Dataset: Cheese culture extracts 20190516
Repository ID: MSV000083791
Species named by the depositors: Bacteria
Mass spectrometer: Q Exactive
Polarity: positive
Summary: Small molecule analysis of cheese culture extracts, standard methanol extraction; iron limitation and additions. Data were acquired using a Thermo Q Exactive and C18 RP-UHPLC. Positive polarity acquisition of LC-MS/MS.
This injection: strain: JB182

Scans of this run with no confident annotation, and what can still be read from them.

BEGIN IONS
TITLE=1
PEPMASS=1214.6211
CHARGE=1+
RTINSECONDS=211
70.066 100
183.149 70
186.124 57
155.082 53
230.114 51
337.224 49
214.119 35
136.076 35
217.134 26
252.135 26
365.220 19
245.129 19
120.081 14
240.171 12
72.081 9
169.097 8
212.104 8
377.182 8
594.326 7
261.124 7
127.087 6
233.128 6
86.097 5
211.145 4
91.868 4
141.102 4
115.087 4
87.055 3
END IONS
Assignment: Low-mass fragments fit 169.097 C8H13N2O2+, 155.082 C7H11N2O2+, 136.076 C8H10NO+, 127.087 C6H11N2O+, 120.081 C8H10N+, 86.097 C5H12N+, 72.081 C4H10N+, 70.066 C4H8N+. Commonly read as 136.076 (tyrosine immonium), 70.066 (proline immonium), though other structures fit. No confident formula. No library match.

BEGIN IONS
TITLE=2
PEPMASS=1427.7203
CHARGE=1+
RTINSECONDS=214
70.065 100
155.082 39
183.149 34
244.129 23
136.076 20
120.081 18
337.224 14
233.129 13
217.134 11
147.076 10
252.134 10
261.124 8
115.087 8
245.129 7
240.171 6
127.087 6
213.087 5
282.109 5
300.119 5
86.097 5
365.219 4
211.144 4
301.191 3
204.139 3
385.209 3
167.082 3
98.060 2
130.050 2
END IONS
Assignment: Low-mass fragments fit 155.082 C7H11N2O2+, 147.076 C5H11N2O3+, 136.076 C8H10NO+, 127.087 C6H11N2O+, 120.081 C8H10N+, 115.087 C5H11N2O+, 70.065 C4H8N+. Commonly read as 136.076 (tyrosine immonium), 120.081 (phenylalanine immonium), 70.065 (proline immonium), though other structures fit. No confident formula. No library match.

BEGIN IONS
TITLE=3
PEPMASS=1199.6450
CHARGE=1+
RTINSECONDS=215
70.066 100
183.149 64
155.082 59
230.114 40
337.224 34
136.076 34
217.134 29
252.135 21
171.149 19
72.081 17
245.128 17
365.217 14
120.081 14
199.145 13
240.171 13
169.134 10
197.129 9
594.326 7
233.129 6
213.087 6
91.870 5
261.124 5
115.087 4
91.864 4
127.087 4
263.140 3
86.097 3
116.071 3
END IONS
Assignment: Low-mass fragments fit 171.149 C9H19N2O+, 169.134 C9H17N2O+, 155.082 C7H11N2O2+, 136.076 C8H10NO+, 120.081 C8H10N+, 72.081 C4H10N+, 70.066 C4H8N+. Commonly read as 136.076 (tyrosine immonium), 70.066 (proline immonium), though other structures fit. No confident formula. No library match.

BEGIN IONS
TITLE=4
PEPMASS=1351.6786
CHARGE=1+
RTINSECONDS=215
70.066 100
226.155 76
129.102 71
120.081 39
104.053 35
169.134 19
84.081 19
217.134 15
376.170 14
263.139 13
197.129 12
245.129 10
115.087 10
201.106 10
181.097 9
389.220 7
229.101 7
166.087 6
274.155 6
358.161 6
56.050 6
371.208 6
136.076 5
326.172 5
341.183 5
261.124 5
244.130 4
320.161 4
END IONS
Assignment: Low-mass fragments fit 169.134 C9H17N2O+, 166.087 C9H12NO2+, 136.076 C8H10NO+, 129.102 C6H13N2O+, 120.081 C8H10N+, 115.087 C5H11N2O+, 84.081 C5H10N+, 70.066 C4H8N+, 56.050 C3H6N+. Commonly read as 120.081 (phenylalanine immonium), 84.081 (lysine or pipecolate immonium), 70.066 (proline immonium), though other structures fit. No confident formula. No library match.

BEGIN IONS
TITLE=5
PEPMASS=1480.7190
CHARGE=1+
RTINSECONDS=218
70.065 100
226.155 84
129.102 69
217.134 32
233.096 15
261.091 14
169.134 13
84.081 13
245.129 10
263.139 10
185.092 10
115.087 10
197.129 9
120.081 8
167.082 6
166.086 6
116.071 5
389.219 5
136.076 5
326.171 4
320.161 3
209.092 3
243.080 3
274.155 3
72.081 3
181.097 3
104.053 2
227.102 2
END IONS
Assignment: Low-mass fragments fit 169.134 C9H17N2O+, 167.082 C8H11N2O2+, 129.102 C6H13N2O+, 120.081 C8H10N+, 116.071 C5H10NO2+, 115.087 C5H11N2O+, 84.081 C5H10N+, 70.065 C4H8N+. Commonly read as 70.065 (proline immonium), though other structures fit. No confident formula. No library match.

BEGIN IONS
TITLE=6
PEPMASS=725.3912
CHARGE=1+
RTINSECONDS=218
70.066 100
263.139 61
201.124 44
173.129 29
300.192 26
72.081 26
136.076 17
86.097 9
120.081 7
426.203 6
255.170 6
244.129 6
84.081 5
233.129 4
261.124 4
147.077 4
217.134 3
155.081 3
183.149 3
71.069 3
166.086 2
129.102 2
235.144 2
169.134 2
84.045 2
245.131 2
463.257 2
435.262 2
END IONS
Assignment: Low-mass fragments fit 173.129 C8H17N2O2+, 136.076 C8H10NO+, 120.081 C8H10N+, 86.097 C5H12N+, 72.081 C4H10N+, 70.066 C4H8N+. Commonly read as 136.076 (tyrosine immonium), 70.066 (proline immonium), though other structures fit. No confident formula. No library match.

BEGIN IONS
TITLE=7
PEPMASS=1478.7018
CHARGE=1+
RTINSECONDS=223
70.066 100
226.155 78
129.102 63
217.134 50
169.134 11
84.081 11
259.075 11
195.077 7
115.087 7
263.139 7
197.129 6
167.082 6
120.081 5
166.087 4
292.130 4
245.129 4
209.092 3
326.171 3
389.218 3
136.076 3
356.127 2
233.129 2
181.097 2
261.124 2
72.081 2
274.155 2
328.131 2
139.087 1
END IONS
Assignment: Low-mass fragments fit 169.134 C9H17N2O+, 167.082 C8H11N2O2+, 129.102 C6H13N2O+, 115.087 C5H11N2O+, 84.081 C5H10N+, 70.066 C4H8N+. Commonly read as 70.066 (proline immonium), though other structures fit. No confident formula. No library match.

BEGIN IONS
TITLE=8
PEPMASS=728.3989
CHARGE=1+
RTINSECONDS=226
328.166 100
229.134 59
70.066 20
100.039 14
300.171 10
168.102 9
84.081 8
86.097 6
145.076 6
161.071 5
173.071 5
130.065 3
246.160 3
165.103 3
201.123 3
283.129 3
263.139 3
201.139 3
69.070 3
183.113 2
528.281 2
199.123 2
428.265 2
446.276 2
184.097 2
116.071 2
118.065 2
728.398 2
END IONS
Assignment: Low-mass fragments fit 145.076 C9H9N2+, 100.039 C4H6NO2+, 86.097 C5H12N+, 84.081 C5H10N+, 70.066 C4H8N+. Commonly read as 70.066 (proline immonium), though other structures fit. No confident formula. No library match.
